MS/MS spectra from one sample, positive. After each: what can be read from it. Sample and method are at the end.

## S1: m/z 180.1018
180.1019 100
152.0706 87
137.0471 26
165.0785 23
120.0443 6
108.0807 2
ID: [M+H]+ of C10H13NO2; best candidate, uncertain: ethyl 4-(methylamino)benzoate, CCOC(=O)c1ccc(NC)cc1. Likely class: Benzene and substituted derivatives. Observed at 218 s.
Ranked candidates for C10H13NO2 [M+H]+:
  ethyl 4-(methylamino)benzoate, CCOC(=O)c1ccc(NC)cc1 (0.54)
  none of these (0.46)
Peak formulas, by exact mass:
  180.1019: precursor
  165.0785: C9H11NO2+•
  152.0706: C8H10NO2+ (loss of C2H4)
  137.0471: C7H7NO2+•
  120.0443: C7H6NO+ (loss of C3H8O)

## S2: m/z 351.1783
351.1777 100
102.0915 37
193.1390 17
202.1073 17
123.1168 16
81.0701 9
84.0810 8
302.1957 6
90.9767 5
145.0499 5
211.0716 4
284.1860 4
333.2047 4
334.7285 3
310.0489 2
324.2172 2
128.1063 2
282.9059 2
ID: By mass alone: 145.0499 C6H9O4+, 123.1168 C9H15+, 102.0915 C5H12NO+, 84.0810 C5H10N+, 81.0701 C6H9+. Commonly read as 84.0810 (lysine or pipecolate immonium), though other structures fit. Observed at 224 s.

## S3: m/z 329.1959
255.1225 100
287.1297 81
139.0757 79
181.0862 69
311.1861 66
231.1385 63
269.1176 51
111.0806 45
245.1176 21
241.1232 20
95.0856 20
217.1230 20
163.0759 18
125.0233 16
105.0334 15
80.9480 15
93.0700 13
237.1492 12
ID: Ion formula probably C17H29O6+. Observed at 225 s.
Ranked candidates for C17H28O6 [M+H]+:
  CCOC1OC2OC3(C)CCC4C(C)C(O)CC(C1C)C24OO3 (0.13)
  triethyl oct-5-ene-2,2,5-tricarboxylate, CCOC(=O)C(=CCC(CC)(C(=O)OCC)C(=O)OCC)CC (0.04)
  none of these (0.83)
Peak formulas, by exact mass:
  311.1861: C17H27O5+ (loss of H2O)
  255.1225: C13H19O5+ (loss of C4H10O)
  245.1176: C15H17O3+ (loss of C2H12O3)
  241.1232: C16H17O2+ (loss of CH12O4)
  237.1492: C14H21O3+ (loss of C3H8O3)
  231.1385: C15H19O2+ (loss of C2H10O4)
  217.1230: C14H17O2+
  181.0862: C10H13O3+
  163.0759: C10H11O2+
  139.0757: C8H11O2+
  125.0233: C6H5O3+
  111.0806: C7H11O+
  105.0334: C7H5O+
  95.0856: C7H11+
  93.0700: C7H9+

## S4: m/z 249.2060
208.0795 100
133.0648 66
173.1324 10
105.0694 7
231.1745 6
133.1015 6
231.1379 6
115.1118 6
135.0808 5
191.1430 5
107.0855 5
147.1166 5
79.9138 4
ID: Ion formula probably C13H29O4+. A better scan would help confirm this. Observed at 227 s.

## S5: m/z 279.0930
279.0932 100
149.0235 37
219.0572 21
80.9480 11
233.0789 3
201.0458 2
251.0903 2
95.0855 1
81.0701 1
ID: Composition C18H16OP+; not identified further. Observed at 230 s.

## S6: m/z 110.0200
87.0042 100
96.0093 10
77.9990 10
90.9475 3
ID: Probably not a sample metabolite as such: magnesium adduct ion, MgC2H4N3O+. Observed at 231 s.

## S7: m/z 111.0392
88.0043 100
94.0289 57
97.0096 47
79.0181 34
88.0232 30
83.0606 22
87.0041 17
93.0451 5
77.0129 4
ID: No confident match or formula. Observed at 232 s.

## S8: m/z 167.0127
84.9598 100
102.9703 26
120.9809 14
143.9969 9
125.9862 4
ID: Reads as inorganic or metal-containing ion. Observed at 234 s.

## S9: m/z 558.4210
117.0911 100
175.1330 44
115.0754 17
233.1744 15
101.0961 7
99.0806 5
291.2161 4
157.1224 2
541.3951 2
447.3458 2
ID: [M+NH4]+ of C27H56O10; best candidate, uncertain: PPG (9), CC(O)COC(C)COC(C)COC(C)COC(C)COC(C)COC(C)COC(C)COC(C)CO. Likely class: Organooxygen compounds. Observed at 241 s.
Ranked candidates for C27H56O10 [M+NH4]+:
  PPG (9), CC(O)COC(C)COC(C)COC(C)COC(C)COC(C)COC(C)COC(C)COC(C)CO (0.67)
  none of these (0.33)
Peak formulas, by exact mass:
  233.1744: C12H25O4+
  175.1330: C9H19O3+
  117.0911: C6H13O2+
  115.0754: C6H11O2+
  101.0961: C6H13O+
  99.0806: C6H11O+

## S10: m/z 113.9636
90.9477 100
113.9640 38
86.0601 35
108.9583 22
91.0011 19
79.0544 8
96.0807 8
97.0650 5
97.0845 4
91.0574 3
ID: Unknown. Observed at 242 s.

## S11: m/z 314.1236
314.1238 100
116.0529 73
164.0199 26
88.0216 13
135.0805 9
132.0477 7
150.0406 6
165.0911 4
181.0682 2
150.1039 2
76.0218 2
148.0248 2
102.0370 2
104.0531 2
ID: Ranked ion formulas (unconfirmed): C15H24NO2S2+ (score 0.58, explains 100%). The first would be C15H23NO2S2 as [M+H]+. If C15H24NO2S2+: fragment formulas: 165.0911 C10H13O2+, 164.0199 C5H10NOS2+, 150.0406 C5H12NS2+, 135.0805 C9H11O+, 132.0477 C5H10NOS+, 116.0529 C5H10NS+, 88.0216 C3H6NS+. Observed at 243 s.

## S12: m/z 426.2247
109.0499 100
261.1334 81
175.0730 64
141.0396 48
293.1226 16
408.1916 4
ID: By mass alone: 109.0499 C3H9O4+. Ranked ion formulas (unconfirmed): C23H33NNaO5+ (score 0.11, explains 93%). Observed at 244 s.

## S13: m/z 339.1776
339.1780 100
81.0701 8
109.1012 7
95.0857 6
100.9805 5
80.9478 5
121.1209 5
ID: Ion formula probably C16H28NaO6+. Observed at 248 s.
Peak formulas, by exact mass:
  339.1780: precursor
  109.1012: C8H13+
  95.0857: C7H11+
  81.0701: C6H9+

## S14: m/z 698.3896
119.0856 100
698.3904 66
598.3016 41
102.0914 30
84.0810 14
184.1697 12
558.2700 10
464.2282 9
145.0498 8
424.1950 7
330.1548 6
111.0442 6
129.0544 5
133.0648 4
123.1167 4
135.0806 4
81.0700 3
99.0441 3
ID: Ranked ion formulas (unconfirmed): C39H56NO10+ (score 0.65, explains 96%). If C39H56NO10+: peaks explained: 598.3016 C33H44NO9+, 558.2700 C30H40NO9+, 464.2282 C24H34NO8+, 330.1548 C15H24NO7+, 184.1697 C11H22NO+, 145.0498 C6H9O4+, 133.0648 C9H9O+, 129.0544 C6H9O3+, 123.1167 C9H15+, 119.0856 C9H11+, 111.0442 C6H7O2+, 102.0914 C5H12NO+, 84.0810 C5H10N+. Observed at 248 s.

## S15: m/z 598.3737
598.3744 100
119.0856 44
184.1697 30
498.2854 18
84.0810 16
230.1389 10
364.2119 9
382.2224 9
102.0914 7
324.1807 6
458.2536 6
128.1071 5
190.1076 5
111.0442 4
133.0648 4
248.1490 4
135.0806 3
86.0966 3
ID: Ranked ion formulas (unconfirmed): C35H52NO7+ (score 0.84, explains 100%). If C35H52NO7+: fragment formulas: 498.2854 C29H40NO6+, 458.2536 C26H36NO6+, 382.2224 C20H32NO6+, 364.2119 C20H30NO5+, 324.1807 C17H26NO5+, 248.1490 C11H22NO5+, 230.1389 C11H20NO4+, 190.1076 C8H16NO4+, 184.1697 C11H22NO+, 135.0806 C9H11O+, 133.0648 C9H9O+, 119.0856 C9H11+, 111.0442 C6H7O2+. Observed at 249 s.

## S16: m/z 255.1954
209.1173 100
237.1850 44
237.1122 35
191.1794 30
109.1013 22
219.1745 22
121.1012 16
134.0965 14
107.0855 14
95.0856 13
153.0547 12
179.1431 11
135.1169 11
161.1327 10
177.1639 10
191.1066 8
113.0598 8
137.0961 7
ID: Composition C15H27O3+; not identified further. Observed at 251 s.
Peak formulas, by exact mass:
  237.1850: C15H25O2+ (loss of H2O)
  219.1745: C15H23O+ (loss of 2 H2O)
  191.1794: C14H23+ (loss of CH2O2 + H2O)
  179.1431: C12H19O+ (loss of C3H8O2)
  177.1639: C13H21+ (loss of C2H6O3)
  161.1327: C12H17+ (loss of C3H10O3)
  137.0961: C9H13O+
  135.1169: C10H15+
  121.1012: C9H13+
  113.0598: C6H9O2+
  109.1013: C8H13+
  107.0855: C8H11+
  95.0856: C7H11+

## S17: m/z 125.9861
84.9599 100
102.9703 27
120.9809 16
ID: Probably not a sample metabolite as such: calcium adduct ion, CaC3H4NO2+. Observed at 251 s.

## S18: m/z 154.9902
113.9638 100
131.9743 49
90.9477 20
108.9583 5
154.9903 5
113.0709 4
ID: Reads as inorganic or metal-containing ion. Observed at 252 s.

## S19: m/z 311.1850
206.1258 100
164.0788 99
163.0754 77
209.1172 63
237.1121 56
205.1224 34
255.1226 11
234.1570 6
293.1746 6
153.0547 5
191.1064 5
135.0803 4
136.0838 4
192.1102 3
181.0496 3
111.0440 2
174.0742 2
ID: Ion C17H27O5+, likely [M+H]+ of C17H26O5; structure open. A better scan would help confirm this. Observed at 252 s.
Peak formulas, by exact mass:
  293.1746: C17H25O4+ (loss of H2O)
  255.1226: C13H19O5+ (loss of C4H8)
  237.1121: C13H17O4+ (loss of C4H10O)
  209.1172: C12H17O3+
  205.1224: C13H17O2+
  191.1064: C12H15O2+
  163.0754: C10H11O2+
  153.0547: C8H9O3+

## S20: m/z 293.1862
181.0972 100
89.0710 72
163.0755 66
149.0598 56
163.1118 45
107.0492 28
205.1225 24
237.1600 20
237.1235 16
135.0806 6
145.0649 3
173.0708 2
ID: Ion C16H25N2O3+, likely [M+H]+ of C16H24N2O3; structure open. Likely class: Benzene and substituted derivatives. Observed at 253 s.
Peak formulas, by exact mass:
  237.1600: C13H21N2O2+ (loss of C3H4O)
  237.1235: C12H17N2O3+ (loss of C4H8)
  205.1225: C13H17O2+ (loss of C3H8N2O)
  181.0972: C9H13N2O2+
  163.1118: C11H15O+
  163.0755: C10H11O2+
  149.0598: C9H9O2+
  135.0806: C9H11O+
  107.0492: C7H7O+
  89.0710: C3H9N2O+

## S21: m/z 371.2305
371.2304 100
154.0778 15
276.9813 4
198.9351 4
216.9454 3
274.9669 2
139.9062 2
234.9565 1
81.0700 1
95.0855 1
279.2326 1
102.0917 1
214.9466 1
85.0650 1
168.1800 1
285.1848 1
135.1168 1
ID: Ion formula probably C20H32N2NaO3+. Another ion of the same compound would help confirm this. Observed at 253 s.

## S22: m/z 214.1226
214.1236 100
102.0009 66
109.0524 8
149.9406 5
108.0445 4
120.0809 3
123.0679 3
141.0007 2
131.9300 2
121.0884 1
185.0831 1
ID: Ion C14H16NO+, likely [M+H]+ of C14H15NO; structure open. Observed at 255 s.

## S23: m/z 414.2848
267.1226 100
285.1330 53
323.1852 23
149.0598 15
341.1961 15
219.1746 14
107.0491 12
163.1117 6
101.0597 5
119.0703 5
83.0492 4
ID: Composition C22H40NO6+; not identified further. Much of the strong signal is not assigned to this ion. Observed at 256 s.

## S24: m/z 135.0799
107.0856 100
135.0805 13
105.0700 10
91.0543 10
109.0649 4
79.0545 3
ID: Ion C9H11O+, likely [M+H]+ of C9H10O; structure open. Likely class: Benzene and substituted derivatives. Observed at 257 s.
Ranked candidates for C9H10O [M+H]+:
  3,4-Dimethylbenzaldehyde, Cc1ccc(C=O)cc1C (0.15)
  2,4-Dimethylbenzaldehyde, Cc1ccc(C=O)c(C)c1 (0.07)
  3,5-Dimethylbenzaldehyde, Cc1cc(C)cc(C=O)c1 (0.04)
  none of these (0.74)
Peak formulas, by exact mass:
  135.0805: precursor
  109.0649: C7H9O+ (loss of C2H2)
  107.0856: C8H11+ (loss of CO)
  105.0700: C8H9+ (loss of CH2O)
  91.0543: C7H7+ (loss of C2H4O)

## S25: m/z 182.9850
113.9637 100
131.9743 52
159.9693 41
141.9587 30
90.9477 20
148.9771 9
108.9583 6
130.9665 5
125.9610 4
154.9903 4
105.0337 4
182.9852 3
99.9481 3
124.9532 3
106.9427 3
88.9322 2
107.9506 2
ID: Probably not a sample metabolite as such: iron adduct ion, FeC5H7N2O2+. Observed at 259 s.

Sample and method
Species: Homo sapiens
MS platform: Q Exactive
Preparation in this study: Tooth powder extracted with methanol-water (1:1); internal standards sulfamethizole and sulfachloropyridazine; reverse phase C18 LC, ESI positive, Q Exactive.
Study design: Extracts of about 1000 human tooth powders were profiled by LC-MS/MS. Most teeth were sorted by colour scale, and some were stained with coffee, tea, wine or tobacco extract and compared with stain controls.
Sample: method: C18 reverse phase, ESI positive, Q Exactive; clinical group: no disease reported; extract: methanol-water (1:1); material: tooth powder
Dataset: phase2 1000 teeth
